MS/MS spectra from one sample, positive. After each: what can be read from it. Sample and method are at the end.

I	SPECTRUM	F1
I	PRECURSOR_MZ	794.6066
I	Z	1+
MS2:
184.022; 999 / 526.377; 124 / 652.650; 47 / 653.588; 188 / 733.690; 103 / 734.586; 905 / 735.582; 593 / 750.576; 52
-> Best ion formula, uncertain: C46H85NO7P+. A better scan would help confirm this. Much of the strong signal is not assigned to this ion. Observed at 1300 s.

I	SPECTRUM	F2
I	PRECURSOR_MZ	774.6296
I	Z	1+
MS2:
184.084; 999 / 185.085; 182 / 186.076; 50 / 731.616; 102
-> Best ion formula, uncertain: C44H87NO7P+. The selected precursor is its M+2 isotope peak. Observed at 1310 s.

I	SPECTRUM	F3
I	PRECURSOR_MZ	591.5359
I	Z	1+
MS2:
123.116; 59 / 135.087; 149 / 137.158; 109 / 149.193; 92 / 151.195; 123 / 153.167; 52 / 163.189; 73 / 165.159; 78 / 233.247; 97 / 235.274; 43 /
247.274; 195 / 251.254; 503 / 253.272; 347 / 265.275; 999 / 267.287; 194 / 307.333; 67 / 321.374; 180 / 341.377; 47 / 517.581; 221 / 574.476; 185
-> Ion formula C38H71O4+; adduct and structure open. A better scan would help confirm this. Much of the strong signal is not assigned to this ion. Observed at 1310 s.

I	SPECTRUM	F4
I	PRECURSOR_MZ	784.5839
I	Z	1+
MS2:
146.982; 999 C2H5NaO4P+ / 441.239; 47 C21H39NaO6P+ / 579.537; 426 / 601.519; 437 C37H70NaO4+ / 725.511; 160 C39H75NaO8P+ / 784.586; 65 C42H84NNaO8P+ (precursor)
-> Best ion formula, uncertain: C42H84NNaO8P+. Class: Glycerophospholipids. Observed at 1326 s.

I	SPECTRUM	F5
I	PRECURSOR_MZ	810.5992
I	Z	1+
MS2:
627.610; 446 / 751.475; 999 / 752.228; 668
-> Best ion formula, uncertain: C44H86NNaO8P+. A better scan would help confirm this. Much of the strong signal is not assigned to this ion. Observed at 1327 s.

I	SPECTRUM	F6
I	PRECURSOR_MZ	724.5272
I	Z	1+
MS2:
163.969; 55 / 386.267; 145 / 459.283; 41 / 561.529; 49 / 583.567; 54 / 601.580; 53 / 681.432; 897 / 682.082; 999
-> Ion formula C39H76NNaO7P+; adduct and structure open. A better scan would help confirm this. Much of the strong signal is not assigned to this ion. Observed at 1312 s.

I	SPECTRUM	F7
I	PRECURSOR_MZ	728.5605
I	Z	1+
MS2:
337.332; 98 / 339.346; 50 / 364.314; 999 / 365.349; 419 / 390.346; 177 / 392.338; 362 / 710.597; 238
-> A weak lead: PE 36:1, C41H80NO8P, [M+H-H2O]+. Observed at 1342 s.

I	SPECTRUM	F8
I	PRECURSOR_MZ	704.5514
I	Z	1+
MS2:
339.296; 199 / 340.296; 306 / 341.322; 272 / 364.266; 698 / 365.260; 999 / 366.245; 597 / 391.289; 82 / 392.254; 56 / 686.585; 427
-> Best ion formula, uncertain: C39H77NO7P+. The selected precursor is its M+2 isotope peak. Observed at 1312 s.

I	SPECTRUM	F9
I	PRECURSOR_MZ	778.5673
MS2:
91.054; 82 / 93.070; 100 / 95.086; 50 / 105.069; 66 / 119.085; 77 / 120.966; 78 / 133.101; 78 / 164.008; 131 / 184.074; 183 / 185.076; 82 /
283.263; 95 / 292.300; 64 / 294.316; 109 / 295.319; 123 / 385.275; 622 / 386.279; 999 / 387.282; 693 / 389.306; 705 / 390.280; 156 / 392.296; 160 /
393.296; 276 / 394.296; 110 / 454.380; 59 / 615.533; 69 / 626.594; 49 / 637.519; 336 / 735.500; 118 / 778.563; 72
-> Best ion formula, uncertain: C45H79NO7P+. The selected precursor is its M+2 isotope peak. Observed at 1298 s.

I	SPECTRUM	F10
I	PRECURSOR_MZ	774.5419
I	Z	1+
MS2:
184.078; 150 / 414.328; 72 / 633.608; 155 / 651.636; 62 / 731.522; 999 C41H75NNaO6P+•
-> Probably PE O-38:5, C43H78NO7P, as [M+Na]+. A better scan would help confirm this. Observed at 1323 s.

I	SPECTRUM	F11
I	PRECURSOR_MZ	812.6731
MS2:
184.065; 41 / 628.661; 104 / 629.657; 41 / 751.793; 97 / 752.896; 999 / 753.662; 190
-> Best ion formula, uncertain: C47H92N2O6P+. The selected precursor is its M+1 isotope peak. Observed at 1340 s.

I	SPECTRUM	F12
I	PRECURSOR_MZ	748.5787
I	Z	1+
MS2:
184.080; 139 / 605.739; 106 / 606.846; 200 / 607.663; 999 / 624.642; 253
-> Best ion formula, uncertain: C41H81NO8P+. The selected precursor is its M+2 isotope peak. Observed at 1347 s.

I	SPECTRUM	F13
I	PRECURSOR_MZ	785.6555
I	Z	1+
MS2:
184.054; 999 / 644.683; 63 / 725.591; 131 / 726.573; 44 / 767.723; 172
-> C45H90N2O6P+; most likely C45H89N2O6P as [M+H]+. No structure assigned. A better scan would help confirm this. Observed at 1344 s.

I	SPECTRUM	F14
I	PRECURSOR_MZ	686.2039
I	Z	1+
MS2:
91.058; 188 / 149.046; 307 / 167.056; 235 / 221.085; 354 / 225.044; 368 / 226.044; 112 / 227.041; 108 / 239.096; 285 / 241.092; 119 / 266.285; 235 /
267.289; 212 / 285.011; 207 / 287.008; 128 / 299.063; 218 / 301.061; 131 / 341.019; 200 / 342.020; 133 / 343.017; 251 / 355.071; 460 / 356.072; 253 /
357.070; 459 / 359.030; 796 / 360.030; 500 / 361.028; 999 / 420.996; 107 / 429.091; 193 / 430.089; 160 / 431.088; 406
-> Likely siloxane background ion. Observed at 1312 s.

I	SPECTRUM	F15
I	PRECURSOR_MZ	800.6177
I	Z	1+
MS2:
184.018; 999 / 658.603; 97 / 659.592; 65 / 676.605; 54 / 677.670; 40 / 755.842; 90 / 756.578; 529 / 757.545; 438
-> Best ion formula, uncertain: C45H87NO8P+. Much of the strong signal is not assigned to this ion. Observed at 1301 s.

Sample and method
Species: Homo sapiens
Acquired on: LTQ Orbitrap Velos
Study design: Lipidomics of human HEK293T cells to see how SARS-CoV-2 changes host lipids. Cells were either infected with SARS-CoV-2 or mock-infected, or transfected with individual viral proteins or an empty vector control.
Treatment: viral protein NSP10 plasmid
Strain: HEK293T
Material: cells
Time: 48 h
Study: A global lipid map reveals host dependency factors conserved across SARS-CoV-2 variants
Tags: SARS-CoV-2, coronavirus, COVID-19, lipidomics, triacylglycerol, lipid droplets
